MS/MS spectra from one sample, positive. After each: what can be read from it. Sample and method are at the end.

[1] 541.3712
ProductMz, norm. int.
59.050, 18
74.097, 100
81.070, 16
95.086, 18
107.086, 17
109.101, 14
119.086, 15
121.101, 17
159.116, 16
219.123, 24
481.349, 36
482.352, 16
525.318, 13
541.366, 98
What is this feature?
By mass alone: 119.086 C9H11+, 109.101 C8H13+, 107.086 C8H11+, 95.086 C7H11+, 81.070 C6H9+. Retention 8.1 min.

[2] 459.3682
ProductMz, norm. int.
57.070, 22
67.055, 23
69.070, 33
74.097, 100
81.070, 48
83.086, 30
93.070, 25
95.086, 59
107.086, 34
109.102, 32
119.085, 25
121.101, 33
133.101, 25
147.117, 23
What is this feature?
By mass alone: 119.085 C9H11+, 109.102 C8H13+, 107.086 C8H11+, 95.086 C7H11+, 93.070 C7H9+, 83.086 C6H11+, 81.070 C6H9+. Retention 8.1 min.

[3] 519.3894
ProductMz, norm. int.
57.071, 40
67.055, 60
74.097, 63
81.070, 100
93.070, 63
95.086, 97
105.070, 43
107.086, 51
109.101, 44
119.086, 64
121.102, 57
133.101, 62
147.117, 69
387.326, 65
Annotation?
By mass alone: 119.086 C9H11+, 109.101 C8H13+, 107.086 C8H11+, 105.070 C8H9+, 95.086 C7H11+, 93.070 C7H9+, 81.070 C6H9+. Retention 8.1 min.

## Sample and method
Source given for the study: environmental samples
Acquired on: Q Exactive HF
Preparation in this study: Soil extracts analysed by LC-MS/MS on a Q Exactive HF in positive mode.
This injection: setting: forest; method: positive mode LC-MS/MS, Q Exactive HF; material: forest soil
Study: Tuebingen Forest Soil Meta-Metabolome
Keywords: Soil, Meta-Metabolome
